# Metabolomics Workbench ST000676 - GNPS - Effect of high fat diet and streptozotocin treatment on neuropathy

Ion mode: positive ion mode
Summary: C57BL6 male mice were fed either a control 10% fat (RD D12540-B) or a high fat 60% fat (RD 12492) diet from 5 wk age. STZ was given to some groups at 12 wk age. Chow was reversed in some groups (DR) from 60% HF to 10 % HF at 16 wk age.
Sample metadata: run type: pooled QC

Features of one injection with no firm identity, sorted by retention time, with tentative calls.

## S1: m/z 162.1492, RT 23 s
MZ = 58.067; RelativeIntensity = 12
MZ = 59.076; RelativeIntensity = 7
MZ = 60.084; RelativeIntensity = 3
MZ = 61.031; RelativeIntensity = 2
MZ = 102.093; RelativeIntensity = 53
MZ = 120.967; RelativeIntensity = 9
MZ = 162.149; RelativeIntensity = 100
Best ion formula, uncertain: C8H20NO2+. The call may need more than this one scan.

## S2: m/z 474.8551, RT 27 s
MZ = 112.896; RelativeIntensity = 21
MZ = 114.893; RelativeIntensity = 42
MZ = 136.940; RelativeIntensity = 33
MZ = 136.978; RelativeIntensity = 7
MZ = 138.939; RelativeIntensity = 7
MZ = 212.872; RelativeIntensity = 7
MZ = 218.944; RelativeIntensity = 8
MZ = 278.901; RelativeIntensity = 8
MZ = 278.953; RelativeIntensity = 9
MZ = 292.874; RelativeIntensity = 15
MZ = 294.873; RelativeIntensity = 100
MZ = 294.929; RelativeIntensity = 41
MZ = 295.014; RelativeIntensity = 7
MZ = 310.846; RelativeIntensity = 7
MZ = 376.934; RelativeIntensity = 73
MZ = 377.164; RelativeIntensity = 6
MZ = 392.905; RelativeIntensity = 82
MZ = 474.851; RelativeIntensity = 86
Reads as inorganic or metal-containing ion. (p = 0.80)

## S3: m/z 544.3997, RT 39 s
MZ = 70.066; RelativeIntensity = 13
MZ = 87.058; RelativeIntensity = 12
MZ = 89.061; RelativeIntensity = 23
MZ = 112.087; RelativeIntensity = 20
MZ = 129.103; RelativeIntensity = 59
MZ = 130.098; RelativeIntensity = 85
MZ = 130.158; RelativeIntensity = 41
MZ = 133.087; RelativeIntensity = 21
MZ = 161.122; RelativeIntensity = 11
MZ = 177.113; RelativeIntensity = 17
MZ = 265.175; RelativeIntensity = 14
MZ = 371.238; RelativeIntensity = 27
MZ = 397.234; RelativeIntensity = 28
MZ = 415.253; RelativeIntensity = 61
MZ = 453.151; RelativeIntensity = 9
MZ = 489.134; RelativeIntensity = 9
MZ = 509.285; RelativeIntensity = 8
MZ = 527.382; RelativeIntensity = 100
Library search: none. No confident formula. Small ions: 133.087 C6H13O3+, 130.158 C8H20N+, 129.103 C6H13N2O+, 89.061 C4H9O2+, 70.066 C4H8N+.

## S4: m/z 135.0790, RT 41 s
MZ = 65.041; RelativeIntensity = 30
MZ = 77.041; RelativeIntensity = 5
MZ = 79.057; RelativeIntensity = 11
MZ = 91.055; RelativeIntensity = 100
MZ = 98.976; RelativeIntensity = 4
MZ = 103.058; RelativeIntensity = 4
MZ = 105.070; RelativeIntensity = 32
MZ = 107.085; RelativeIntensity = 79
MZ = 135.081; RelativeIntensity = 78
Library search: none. No confident formula. Small ions: 107.085 C8H11+, 105.070 C8H9+, 91.055 C7H7+.

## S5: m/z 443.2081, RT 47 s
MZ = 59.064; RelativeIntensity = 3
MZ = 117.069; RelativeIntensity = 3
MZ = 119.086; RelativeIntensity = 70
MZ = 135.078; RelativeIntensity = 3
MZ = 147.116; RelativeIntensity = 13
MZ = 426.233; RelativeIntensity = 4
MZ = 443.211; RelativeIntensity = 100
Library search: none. No confident formula. Small ions: 147.116 C11H15+, 119.086 C9H11+.

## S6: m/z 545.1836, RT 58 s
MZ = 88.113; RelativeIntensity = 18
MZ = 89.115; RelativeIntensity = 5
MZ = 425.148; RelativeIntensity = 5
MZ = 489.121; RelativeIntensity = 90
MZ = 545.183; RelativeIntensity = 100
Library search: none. Candidate ion formulas, none certain: C32H30KN2O4+, score 0.16. Losses from the precursor: C4H8 to 489.121. Small ions: 88.113 C5H14N+.

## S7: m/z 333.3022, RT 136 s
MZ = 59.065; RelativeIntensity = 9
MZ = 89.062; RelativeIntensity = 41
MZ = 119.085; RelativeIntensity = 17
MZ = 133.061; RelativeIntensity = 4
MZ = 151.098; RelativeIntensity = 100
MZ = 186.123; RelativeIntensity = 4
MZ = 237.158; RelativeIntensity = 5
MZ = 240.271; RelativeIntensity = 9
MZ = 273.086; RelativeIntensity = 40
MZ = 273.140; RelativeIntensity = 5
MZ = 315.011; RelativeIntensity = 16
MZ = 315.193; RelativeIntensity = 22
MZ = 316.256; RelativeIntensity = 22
Ion formula C19H41O4+; adduct and structure open. This scan alone may not settle the call.

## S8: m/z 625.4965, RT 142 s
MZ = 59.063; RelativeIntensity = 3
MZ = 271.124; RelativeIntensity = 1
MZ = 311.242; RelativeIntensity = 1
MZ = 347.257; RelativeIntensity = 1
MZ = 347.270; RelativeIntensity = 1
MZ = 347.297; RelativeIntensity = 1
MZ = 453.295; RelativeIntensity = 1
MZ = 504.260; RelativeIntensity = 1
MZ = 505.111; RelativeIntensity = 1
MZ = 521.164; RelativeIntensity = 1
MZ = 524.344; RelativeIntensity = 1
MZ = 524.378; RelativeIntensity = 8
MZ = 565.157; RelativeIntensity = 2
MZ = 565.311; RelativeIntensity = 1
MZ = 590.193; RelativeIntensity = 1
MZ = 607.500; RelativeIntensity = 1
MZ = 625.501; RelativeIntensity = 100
Best ion formula, uncertain: C32H69N2O9+. Another ion of the same compound would help confirm this. (p = 0.59).
Annotated peaks: 524.378 = C26H54NO9+; 625.501 = C32H69N2O9+ precursor

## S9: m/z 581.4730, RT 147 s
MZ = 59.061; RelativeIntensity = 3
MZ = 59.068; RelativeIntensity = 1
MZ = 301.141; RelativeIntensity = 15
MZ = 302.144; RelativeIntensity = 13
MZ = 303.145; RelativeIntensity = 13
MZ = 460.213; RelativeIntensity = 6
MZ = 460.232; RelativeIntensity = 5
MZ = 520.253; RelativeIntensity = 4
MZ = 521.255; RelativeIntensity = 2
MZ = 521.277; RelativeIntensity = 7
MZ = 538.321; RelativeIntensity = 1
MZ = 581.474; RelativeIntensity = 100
Best ion formula, uncertain: C30H65N2O8+. Another ion of the same compound would help confirm this.

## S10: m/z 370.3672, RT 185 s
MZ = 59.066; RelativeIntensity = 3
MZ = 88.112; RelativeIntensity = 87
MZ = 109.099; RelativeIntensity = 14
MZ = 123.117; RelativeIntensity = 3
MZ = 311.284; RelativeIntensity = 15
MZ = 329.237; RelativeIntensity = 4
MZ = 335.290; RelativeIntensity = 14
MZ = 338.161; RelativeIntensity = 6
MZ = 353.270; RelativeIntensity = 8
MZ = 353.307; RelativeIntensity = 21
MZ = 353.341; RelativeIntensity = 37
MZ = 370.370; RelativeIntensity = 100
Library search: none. Candidate ion formulas, none certain: C23H48NO2+, score 0.80. Top candidate: [M+H]+ of C23H47NO2. Under C23H48NO2+: peaks explained: 353.341 C23H45O2+, 88.112 C5H14N+. Losses from the precursor: NH3 to 353.341.

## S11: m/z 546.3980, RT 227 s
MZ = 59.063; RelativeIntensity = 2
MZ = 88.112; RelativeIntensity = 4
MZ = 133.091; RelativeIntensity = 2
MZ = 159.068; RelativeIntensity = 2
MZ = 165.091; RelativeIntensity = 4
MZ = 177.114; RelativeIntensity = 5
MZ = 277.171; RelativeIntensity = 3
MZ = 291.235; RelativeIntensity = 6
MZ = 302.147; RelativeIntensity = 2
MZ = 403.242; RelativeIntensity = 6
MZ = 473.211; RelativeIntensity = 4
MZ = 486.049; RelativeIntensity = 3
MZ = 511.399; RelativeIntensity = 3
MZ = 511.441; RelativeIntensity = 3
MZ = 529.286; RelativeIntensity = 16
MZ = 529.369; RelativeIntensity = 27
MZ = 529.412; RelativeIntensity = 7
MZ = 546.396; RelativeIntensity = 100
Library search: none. No confident formula. Losses from the precursor: NH3 to 529.369. Small ions: 88.112 C5H14N+.

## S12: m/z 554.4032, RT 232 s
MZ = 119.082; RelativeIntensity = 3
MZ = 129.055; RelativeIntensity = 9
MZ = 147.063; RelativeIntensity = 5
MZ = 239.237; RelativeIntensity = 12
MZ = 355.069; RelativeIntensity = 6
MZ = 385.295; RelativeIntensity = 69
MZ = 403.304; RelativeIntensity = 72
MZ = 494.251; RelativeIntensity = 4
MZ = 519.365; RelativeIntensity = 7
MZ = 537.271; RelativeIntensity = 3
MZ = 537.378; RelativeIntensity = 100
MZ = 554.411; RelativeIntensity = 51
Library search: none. Candidate ion formulas, none certain: C31H56NO7+, score 0.72; C29H57NNaO7+, score 0.17. Top candidate: [M+NH4]+ of C31H52O7. Under C31H56NO7+: fragment formulas: 537.378 C31H53O7+, 519.365 C31H51O6+, 403.304 C22H43O6+, 385.295 C22H41O5+, 239.237 C16H31O+, 129.055 C6H9O3+. Losses from the precursor: NH3 to 537.378.

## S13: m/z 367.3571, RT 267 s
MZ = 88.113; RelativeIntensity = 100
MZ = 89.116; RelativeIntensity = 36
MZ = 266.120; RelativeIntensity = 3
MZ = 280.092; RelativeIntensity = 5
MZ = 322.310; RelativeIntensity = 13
Best ion formula, uncertain: C24H47O2+. Some main peaks are unassigned, so the spectrum may be mixed.

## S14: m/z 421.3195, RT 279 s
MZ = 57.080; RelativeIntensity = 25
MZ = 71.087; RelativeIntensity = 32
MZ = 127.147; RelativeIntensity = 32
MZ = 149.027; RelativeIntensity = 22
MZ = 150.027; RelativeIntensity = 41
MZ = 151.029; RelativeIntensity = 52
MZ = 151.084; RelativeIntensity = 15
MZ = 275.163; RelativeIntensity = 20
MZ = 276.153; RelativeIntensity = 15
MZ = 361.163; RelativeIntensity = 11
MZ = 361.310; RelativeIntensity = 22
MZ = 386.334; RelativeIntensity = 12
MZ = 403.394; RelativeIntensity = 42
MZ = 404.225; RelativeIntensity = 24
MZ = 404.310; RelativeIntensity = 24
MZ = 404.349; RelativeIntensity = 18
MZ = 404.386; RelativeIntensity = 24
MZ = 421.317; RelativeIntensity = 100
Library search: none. No confident formula. Small ions: 127.147 C9H19+.

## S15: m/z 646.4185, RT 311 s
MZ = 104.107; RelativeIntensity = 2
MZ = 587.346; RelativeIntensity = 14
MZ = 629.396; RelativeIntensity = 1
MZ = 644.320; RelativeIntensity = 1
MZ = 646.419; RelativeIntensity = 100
Tentatively the lipid LPC 24:0 (C32H66NO7P, [M+K]+). Another ion of the same compound would help confirm this. (p = 0.51).
Annotated peaks: 104.107 = C5H14NO+; 587.346 = C29H57KO7P+ loss of C3H9N; 646.419 = C32H66KNO7P+ precursor

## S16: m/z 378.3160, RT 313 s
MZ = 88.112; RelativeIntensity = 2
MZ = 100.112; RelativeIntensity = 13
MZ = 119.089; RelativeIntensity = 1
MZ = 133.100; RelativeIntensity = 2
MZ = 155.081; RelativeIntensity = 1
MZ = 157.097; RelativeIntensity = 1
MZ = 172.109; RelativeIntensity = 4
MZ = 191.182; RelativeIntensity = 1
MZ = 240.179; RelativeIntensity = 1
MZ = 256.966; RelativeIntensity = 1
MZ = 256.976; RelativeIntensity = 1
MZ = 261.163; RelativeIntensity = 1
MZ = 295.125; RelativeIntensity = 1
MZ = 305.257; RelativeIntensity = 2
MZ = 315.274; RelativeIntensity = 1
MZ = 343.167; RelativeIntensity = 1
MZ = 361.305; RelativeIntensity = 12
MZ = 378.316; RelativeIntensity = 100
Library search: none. No confident formula. Small ions: 133.100 C10H13+, 100.112 C6H14N+, 88.112 C5H14N+.

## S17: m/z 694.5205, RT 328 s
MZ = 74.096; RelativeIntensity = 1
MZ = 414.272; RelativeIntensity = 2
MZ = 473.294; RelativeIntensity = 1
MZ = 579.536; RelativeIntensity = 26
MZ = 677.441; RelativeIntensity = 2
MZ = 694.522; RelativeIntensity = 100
Likely the lipid HexCer 32:1;O2 (C38H73NO8, [M+Na]+). Another ion of the same compound would help confirm this. (p = 0.71).
Annotated peaks: 579.536 = C37H71O4+; 694.522 = C38H73NNaO8+ precursor

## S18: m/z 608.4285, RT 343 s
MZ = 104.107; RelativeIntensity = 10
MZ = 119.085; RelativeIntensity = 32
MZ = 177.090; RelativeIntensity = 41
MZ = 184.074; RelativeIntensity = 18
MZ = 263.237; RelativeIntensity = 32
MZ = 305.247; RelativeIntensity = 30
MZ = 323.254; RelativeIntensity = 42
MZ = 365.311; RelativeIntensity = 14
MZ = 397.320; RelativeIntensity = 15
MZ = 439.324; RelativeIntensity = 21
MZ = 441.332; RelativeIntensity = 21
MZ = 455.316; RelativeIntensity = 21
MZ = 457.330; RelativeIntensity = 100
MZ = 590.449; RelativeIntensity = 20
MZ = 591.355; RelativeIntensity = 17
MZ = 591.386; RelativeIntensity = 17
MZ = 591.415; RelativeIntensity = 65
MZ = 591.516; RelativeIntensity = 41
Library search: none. No confident formula. Small ions: 119.085 C9H11+, 104.107 C5H14NO+.

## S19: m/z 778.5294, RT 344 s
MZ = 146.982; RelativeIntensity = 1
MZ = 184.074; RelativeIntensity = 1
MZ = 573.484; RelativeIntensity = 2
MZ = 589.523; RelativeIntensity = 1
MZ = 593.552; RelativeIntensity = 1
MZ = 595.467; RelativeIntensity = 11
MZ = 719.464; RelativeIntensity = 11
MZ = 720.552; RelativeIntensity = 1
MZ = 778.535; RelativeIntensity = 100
Best ion formula, uncertain: C42H78NNaO8P+. (p = 0.51).
Annotated peaks: 146.982 = C2H5NaO4P+; 184.074 = C12H10NO+; 719.464 = C39H69NaO8P+ loss of C3H9N; 778.535 = C42H78NNaO8P+ precursor

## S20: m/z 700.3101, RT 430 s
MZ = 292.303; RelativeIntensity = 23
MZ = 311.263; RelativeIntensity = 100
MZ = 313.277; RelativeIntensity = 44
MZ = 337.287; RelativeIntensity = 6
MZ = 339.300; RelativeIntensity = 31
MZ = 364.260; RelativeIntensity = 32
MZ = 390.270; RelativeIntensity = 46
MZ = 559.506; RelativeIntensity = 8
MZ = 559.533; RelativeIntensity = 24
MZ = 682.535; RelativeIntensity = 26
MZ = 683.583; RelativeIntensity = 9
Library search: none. No confident formula.

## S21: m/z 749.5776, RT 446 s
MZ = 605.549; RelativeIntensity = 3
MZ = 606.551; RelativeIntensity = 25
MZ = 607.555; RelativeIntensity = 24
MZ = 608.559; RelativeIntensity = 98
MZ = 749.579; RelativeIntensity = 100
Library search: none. Candidate ion formulas, none certain: C40H82N2O8P+, score 0.12. Losses from the precursor: C2H8NO4P to 608.559.

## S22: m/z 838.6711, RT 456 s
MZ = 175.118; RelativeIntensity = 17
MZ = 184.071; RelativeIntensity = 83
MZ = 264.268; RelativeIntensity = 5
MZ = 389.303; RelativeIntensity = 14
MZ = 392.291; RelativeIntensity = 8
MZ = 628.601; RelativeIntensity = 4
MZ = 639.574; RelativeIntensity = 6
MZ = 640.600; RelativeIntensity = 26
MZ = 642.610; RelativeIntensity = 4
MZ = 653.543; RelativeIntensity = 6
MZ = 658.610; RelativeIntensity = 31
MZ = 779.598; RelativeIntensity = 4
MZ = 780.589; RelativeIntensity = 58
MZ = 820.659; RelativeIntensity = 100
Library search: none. No confident formula. Losses from the precursor: H2O to 820.659, C6H12O6 to 658.610.

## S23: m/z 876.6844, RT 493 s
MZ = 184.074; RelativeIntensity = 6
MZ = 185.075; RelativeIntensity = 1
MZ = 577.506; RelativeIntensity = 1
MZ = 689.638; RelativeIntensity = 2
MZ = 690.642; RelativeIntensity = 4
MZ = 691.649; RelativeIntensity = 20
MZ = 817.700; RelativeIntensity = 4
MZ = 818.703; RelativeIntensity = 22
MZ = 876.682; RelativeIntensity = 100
Best ion formula, uncertain: C50H95NNaO9+. Another ion of the same compound would help confirm this. (p = 0.83).
Annotated peaks: 689.638 = C43H86NaO4+; 690.642 = C44H84NO4+; 876.682 = C50H95NNaO9+ precursor

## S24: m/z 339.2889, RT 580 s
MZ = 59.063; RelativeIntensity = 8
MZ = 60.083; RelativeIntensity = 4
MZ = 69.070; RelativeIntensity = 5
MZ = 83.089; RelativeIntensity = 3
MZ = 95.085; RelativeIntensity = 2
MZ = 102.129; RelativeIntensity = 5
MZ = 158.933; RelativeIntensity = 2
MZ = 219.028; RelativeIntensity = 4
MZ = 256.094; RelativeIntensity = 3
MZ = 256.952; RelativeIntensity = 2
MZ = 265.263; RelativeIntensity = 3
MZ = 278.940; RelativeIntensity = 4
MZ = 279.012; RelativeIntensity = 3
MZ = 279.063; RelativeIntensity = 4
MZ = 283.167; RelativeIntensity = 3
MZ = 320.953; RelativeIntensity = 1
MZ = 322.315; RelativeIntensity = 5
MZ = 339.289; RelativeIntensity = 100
Best ion formula, uncertain: C21H39O3+.

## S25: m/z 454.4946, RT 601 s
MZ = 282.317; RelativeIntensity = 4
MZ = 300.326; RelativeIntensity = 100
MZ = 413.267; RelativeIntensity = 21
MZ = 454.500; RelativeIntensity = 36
Best ion formula, uncertain: C30H64NO+. This scan alone may not settle the call. (p = 0.66).
Annotated peaks: 300.326 = C19H42NO+; 454.500 = C30H64NO+ precursor
